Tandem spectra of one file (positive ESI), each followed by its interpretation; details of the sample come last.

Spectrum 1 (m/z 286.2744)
strong (>30%): 268.2637 [C17H34NO+ (H2O lost)]
medium (5-30%): 81.0706 [C6H9+] 95.0861 [C7H11+] 238.2531 [C16H32N+ (CH4O2 lost)] 250.2531 [C17H32N+ (2 H2O lost)]
weak (<5%): 79.0550 82.0658 83.0862 93.0704 97.1017 107.0860 109.1016 121.1016
Call: Likely formula C17H35NO2 ([M+H]+, ion C17H36NO2+). Likely class: Organooxygen compounds. Confidence 1.00. Retention time: 8.3 min.

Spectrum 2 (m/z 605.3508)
strong (>30%): 333.1811 [C18H25N2O4+]
medium (5-30%): 86.0971 [C5H12N+] 120.0811 [C8H10N+] 158.1178 [C8H16NO2+] 169.1337 [C9H17N2O+] 174.0916 [C11H12NO+] 243.1497 [C15H19N2O+] 259.1809 [C16H23N2O+] 279.1706 [C15H23N2O3+] 287.1755 [C17H23N2O2+]
weak (<5%): 81.0706 91.0548 95.0863 109.1017 132.1023 315.1712 [C18H23N2O3+] 433.3146 447.3324
Call: Best ion formula, uncertain: C31H49N4O8+. Confidence 0.59. Retention time: 8.3 min.

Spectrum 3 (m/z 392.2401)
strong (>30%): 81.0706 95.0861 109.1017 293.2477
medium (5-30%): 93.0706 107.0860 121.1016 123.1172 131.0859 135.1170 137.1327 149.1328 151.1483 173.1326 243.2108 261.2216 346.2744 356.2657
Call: Low-mass fragments fit 173.1326 C13H17+, 151.1483 C11H19+, 149.1328 C11H17+, 137.1327 C10H17+, 135.1170 C10H15+, 131.0859 C10H11+, 123.1172 C9H15+, 121.1016 C9H13+, 109.1017 C8H13+, 107.0860 C8H11+, 95.0861 C7H11+, 93.0706 C7H9+, 81.0706 C6H9+. No confident formula. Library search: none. Retention time: 8.3 min.

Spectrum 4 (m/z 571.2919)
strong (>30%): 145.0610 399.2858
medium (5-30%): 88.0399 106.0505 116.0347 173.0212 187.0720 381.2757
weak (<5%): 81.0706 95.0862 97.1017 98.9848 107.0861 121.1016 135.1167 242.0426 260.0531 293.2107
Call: Low-mass fragments fit 145.0610 C5H9N2O3+, 116.0347 C4H6NO3+, 106.0505 C3H8NO3+, 88.0399 C3H6NO2+. No confident formula. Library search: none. Retention time: 8.3 min.

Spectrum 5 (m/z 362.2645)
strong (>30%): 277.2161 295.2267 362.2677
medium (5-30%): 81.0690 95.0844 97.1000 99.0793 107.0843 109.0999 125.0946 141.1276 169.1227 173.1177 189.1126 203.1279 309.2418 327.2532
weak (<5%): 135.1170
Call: Low-mass fragments fit 135.1170 C10H15+. Ranked ion formulas (unconfirmed): C17H36N3O5+ 0.20. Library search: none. Retention time: 8.3 min.

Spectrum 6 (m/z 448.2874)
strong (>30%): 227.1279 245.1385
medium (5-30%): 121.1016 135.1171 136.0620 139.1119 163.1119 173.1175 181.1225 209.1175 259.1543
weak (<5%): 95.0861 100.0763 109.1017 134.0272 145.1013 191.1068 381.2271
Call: Low-mass fragments fit 135.1171 C10H15+, 121.1016 C9H13+. No confident formula. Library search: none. Retention time: 8.4 min.

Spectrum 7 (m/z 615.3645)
strong (>30%): 162.0551 [C9H8NO2+] 190.0500 [C10H8NO3+] 208.0606 [C10H10NO4+] 355.2633 [C24H35O2+]
weak (<5%): 146.0602
Call: Best ion formula, uncertain: C34H51N2O8+. Confidence 0.65. Retention time: 8.4 min.

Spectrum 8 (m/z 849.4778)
strong (>30%): 287.1756 [C17H23N2O2+] 315.1706 [C18H23N2O3+] 480.2500 [C27H34N3O5+]
medium (5-30%): 86.0971 [C5H12N+] 116.0711 [C5H10NO2+] 229.1552 [C11H21N2O3+] 243.1495 [C15H19N2O+] 259.1808 [C16H23N2O+] 271.1444 [C16H19N2O2+] 297.1601 [C18H21N2O2+] 299.1390 [C17H19N2O3+] 356.2331 [C21H30N3O2+] 384.2279 [C22H30N3O3+] 412.2236 [C23H30N3O4+] 428.2559 [C24H34N3O4+] 525.3094 541.3410 549.3052
Call: Best ion formula, uncertain: C45H65N6O10+. Confidence 0.52. Retention time: 8.4 min.

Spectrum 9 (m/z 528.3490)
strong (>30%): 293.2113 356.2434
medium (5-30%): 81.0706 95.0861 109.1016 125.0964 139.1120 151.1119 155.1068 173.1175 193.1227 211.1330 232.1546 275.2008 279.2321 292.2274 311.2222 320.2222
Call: Low-mass fragments fit 109.1016 C8H13+, 95.0861 C7H11+, 81.0706 C6H9+. No confident formula. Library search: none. Retention time: 8.4 min.

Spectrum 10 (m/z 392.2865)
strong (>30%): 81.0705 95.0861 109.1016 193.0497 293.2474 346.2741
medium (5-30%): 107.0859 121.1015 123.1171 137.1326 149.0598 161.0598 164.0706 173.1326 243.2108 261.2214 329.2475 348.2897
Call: Low-mass fragments fit 173.1326 C13H17+, 137.1326 C10H17+, 123.1171 C9H15+, 121.1015 C9H13+, 109.1016 C8H13+, 107.0859 C8H11+, 95.0861 C7H11+, 81.0705 C6H9+. No confident formula. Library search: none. Retention time: 8.4 min.

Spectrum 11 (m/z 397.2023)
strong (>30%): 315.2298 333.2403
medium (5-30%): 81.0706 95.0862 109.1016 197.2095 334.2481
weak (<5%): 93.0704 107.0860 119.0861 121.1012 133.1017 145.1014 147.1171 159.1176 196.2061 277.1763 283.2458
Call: Low-mass fragments fit 109.1016 C8H13+, 95.0862 C7H11+, 81.0706 C6H9+. No confident formula. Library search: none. Retention time: 8.4 min.

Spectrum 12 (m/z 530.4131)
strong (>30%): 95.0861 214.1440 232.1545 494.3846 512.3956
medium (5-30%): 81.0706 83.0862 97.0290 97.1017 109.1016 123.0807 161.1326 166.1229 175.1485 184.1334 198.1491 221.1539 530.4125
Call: Low-mass fragments fit 161.1326 C12H17+, 109.1016 C8H13+, 97.1017 C7H13+, 97.0290 C5H5O2+, 95.0861 C7H11+, 83.0862 C6H11+, 81.0706 C6H9+. No confident formula. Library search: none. Retention time: 8.5 min.

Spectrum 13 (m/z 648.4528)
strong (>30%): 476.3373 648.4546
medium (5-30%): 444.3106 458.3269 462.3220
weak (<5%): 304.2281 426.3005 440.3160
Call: Ranked ion formulas (unconfirmed): C34H66NO8S+ 0.20. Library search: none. Retention time: 8.5 min.

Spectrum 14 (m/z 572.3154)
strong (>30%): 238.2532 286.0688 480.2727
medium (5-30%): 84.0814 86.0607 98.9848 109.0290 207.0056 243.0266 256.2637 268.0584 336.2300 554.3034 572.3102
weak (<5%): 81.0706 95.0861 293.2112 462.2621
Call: Low-mass fragments fit 109.0290 C6H5O2+, 86.0607 C4H8NO+, 84.0814 C5H10N+. No confident formula. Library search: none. Retention time: 8.5 min.

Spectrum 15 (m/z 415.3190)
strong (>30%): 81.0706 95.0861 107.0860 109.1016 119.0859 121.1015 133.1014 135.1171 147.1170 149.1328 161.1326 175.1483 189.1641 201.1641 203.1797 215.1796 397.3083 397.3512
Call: Mass differences fit H2O to 397.3083. Low-mass fragments fit 161.1326 C12H17+, 149.1328 C11H17+, 147.1170 C11H15+, 135.1171 C10H15+, 133.1014 C10H13+, 121.1015 C9H13+, 119.0859 C9H11+, 109.1016 C8H13+, 107.0860 C8H11+, 95.0861 C7H11+, 81.0706 C6H9+. No confident formula. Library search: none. Retention time: 8.5 min.

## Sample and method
Sample origin: Mus musculus
Mass spectrometer: Q Exactive
Preparation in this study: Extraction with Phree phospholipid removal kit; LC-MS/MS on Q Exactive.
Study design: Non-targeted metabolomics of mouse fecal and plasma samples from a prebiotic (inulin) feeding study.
Treatment: inulin prebiotic
Extract: Phree phospholipid removal kit
Material: feces
Study: Plasma and Fecal Samples
Keywords: metabolomics, plasma
